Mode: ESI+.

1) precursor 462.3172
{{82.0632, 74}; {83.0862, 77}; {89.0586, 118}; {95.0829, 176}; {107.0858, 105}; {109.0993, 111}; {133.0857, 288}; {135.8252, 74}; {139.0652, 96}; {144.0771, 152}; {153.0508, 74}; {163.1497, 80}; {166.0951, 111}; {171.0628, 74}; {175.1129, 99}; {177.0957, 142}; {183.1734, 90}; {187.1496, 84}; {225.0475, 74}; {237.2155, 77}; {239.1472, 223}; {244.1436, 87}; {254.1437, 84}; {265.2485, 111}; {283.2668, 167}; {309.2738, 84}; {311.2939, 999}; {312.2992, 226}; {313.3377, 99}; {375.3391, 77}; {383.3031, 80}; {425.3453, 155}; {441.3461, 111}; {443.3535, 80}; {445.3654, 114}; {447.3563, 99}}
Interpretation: By mass alone: 133.0857 C6H13O3+, 89.0586 C4H9O2+. Often a marker: 133.0857 (polyethylene glycol unit); isomers are possible. Retention 479 s.

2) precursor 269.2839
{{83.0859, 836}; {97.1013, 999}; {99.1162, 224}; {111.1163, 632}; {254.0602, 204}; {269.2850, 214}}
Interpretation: Probably FOH 18:1, C18H36O, as [M+H]+. Estimated probability 0.81. Retention 487 s.
Peak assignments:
  m/z 83.0859 C6H11+
  m/z 97.1013 C7H13+
  m/z 99.1162 C7H15+
  m/z 111.1163 C8H15+
  m/z 269.2850 C18H37O+ (precursor)

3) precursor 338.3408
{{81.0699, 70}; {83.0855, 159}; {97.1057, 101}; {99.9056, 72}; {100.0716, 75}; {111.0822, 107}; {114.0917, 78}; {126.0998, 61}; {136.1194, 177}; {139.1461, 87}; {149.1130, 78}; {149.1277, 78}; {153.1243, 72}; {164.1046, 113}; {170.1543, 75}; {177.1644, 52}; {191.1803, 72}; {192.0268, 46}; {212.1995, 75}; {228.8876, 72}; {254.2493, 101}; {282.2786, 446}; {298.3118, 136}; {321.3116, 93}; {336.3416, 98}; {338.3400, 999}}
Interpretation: Tentative composition C22H44NO+. Retention 502 s.

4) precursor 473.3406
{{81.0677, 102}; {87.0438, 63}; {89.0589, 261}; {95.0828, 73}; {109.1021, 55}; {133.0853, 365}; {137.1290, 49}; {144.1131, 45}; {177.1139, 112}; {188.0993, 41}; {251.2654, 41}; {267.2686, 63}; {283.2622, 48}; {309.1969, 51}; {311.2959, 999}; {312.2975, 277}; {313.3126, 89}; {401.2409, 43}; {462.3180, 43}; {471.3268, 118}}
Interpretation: Tentative composition C31H46NaO2+. This scan alone may not settle the call. Retention 479 s.

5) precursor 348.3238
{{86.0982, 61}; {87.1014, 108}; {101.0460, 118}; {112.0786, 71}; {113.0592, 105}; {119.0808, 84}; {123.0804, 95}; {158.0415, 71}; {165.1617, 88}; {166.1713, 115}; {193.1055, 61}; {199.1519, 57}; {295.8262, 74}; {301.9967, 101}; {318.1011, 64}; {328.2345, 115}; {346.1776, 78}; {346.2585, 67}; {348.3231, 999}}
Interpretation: Tentative composition C23H42NO+. This scan alone may not settle the call. Retention 500 s.

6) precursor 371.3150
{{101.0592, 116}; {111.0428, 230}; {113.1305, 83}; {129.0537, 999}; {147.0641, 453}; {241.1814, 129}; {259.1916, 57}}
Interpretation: Likely Di(2-ethylhexyl) adipate, CCCCC(CC)COC(=O)CCCCC(=O)OCC(CC)CCCC (C22H42O4, [M+H]+). Estimated probability 0.71. Retention 502 s.
Peak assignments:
  m/z 101.0592 C5H9O2+
  m/z 111.0428 C6H7O2+
  m/z 129.0537 C6H9O3+
  m/z 147.0641 C6H11O4+
Possible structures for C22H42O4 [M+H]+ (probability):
  0.71 Di(2-ethylhexyl) adipate, CCCCC(CC)COC(=O)CCCCC(=O)OCC(CC)CCCC
  0.05 bis(2,2,4-trimethylpentyl) hexanedioate, CC(C)CC(C)(C)COC(=O)CCCCC(=O)OCC(C)(C)CC(C)C
  0.04 Dioctyl adipate, CCCCCCCCOC(=O)CCCCC(=O)OCCCCCCCC
  0.20 other

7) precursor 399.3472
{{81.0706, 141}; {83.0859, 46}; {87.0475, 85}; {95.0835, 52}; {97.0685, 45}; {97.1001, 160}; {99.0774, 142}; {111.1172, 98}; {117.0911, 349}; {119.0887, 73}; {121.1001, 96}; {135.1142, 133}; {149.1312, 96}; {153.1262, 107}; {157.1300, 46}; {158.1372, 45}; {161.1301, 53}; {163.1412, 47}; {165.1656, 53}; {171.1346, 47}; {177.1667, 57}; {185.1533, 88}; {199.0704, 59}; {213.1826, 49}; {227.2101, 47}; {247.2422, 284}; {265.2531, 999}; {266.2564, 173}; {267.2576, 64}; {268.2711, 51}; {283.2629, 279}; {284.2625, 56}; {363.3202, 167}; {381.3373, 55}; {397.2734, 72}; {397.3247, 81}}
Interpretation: The ion is C24H47O4+. This scan alone may not settle the call. Retention 497 s.

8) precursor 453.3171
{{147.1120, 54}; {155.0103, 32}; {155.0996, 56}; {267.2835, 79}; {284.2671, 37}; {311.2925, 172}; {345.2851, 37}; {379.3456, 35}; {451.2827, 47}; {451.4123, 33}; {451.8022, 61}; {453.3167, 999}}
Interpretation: Tentative composition C24H46NaO6+. This ion alone may not settle the call. Retention 484 s.

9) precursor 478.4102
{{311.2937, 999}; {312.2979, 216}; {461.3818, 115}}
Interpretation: The ion is C26H56NO6+. Much of the strong signal is not assigned to this ion. Retention 492 s.

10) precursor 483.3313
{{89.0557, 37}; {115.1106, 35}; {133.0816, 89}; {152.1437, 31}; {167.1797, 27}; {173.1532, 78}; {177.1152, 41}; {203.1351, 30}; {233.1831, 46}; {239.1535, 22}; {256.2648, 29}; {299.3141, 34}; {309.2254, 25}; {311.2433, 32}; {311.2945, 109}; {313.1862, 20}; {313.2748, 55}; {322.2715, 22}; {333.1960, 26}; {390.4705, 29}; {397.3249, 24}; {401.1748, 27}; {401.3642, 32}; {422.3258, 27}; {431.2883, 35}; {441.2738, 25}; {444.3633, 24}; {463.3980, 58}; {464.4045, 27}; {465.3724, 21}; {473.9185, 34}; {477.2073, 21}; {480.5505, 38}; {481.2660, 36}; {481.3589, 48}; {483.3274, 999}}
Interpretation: Tentative composition C25H48NaO7+. This ion alone may not settle the call. Retention 482 s.

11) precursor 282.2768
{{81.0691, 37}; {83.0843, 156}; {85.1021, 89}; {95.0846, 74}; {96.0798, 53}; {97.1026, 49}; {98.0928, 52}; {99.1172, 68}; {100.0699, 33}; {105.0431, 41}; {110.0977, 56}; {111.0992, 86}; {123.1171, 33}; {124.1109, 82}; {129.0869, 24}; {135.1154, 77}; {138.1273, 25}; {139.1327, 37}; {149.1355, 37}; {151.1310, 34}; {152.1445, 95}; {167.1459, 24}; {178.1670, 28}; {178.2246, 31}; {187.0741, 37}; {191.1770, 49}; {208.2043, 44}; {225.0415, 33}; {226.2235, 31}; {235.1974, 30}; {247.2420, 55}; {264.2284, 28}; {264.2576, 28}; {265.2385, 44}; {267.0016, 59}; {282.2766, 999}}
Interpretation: Tentative composition C18H36NO+. This scan alone may not settle the call. Retention 481 s.

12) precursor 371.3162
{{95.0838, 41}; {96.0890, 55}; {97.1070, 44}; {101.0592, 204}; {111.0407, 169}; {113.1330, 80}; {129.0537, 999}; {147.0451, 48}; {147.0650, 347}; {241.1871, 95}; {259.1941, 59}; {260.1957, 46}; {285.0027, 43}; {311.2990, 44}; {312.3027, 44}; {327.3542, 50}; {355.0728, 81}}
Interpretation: The ion is C22H43O4+. This scan alone may not settle the call. Estimated probability 0.96. Retention 502 s.
Peak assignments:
  m/z 101.0592 C5H9O2+
  m/z 129.0537 C6H9O3+
  m/z 147.0650 C6H11O4+

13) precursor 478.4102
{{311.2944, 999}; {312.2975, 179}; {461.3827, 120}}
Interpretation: The ion is C26H56NO6+. Much of the strong signal is not assigned to this ion. Retention 491 s.

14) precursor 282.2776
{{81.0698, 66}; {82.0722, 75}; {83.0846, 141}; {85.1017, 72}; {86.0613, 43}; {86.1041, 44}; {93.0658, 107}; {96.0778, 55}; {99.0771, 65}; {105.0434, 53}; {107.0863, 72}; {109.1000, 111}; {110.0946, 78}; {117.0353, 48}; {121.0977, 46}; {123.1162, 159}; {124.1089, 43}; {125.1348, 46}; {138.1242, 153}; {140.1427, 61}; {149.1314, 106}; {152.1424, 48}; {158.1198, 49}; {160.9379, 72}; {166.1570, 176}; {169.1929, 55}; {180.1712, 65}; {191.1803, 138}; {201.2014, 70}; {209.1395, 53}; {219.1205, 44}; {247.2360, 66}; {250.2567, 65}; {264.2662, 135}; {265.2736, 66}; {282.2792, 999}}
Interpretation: Neutral losses: H2O to 264.2662. By mass alone: 152.1424 C10H18N+, 140.1427 C9H18N+, 123.1162 C9H15+, 109.1000 C8H13+, 83.0846 C6H11+, 81.0698 C6H9+. Retention 482 s.

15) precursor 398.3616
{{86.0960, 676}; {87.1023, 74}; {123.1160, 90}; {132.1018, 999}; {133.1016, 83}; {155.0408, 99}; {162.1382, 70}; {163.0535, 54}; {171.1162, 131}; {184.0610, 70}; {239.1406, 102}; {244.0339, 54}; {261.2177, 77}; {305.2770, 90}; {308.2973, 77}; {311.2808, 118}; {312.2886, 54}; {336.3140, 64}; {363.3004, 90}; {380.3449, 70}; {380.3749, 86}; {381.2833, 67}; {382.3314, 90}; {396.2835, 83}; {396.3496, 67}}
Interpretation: [M+H]+ of C24H47NO3; a weak lead is 4-methyl-2-(octadecanoylamino)pentanoic acid, CCCCCCCCCCCCCCCCCC(=O)NC(CC(C)C)C(=O)O or something close to it. Estimated probability 0.58. Retention 486 s.
Peak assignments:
  m/z 86.0960 C5H12N+
  m/z 123.1160 C9H15+
  m/z 132.1018 C6H14NO2+
  m/z 171.1162 C13H15+
  m/z 312.2886 C19H38NO2+ (loss of C5H10O)
Possible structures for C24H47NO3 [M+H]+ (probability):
  0.42 4-methyl-2-(octadecanoylamino)pentanoic acid, CCCCCCCCCCCCCCCCCC(=O)NC(CC(C)C)C(=O)O
  0.14 2-(octadecanoylamino)hexanoic acid, CCCCCCCCCCCCCCCCCC(=O)NC(CCCC)C(=O)O
  0.44 other

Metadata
Source: Homo sapiens
Instrument: maXis impact HD
Sample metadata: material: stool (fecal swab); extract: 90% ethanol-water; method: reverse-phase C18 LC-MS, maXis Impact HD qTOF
Title: American Gut Phase 1 - Metabolomics
MassIVE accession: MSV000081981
